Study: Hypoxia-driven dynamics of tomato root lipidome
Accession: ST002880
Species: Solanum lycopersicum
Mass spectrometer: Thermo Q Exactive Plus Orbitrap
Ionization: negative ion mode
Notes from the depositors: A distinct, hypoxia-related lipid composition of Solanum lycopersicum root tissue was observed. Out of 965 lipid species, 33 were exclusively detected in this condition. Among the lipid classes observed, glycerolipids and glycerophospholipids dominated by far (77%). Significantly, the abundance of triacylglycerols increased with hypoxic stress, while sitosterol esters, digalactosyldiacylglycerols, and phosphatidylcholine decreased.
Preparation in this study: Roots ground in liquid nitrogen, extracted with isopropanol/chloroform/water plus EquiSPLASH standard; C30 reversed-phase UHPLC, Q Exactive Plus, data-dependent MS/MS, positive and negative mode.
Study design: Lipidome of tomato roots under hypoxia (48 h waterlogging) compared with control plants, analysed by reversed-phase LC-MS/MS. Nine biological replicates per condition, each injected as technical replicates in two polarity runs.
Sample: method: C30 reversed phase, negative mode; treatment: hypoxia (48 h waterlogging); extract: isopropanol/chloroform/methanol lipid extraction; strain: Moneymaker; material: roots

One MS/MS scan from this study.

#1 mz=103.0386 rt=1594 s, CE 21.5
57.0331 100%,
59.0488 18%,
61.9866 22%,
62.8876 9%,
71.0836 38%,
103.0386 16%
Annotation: Precursor loses CO2 to 59.0488, CH2O2 to 57.0331. Formula: undetermined. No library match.
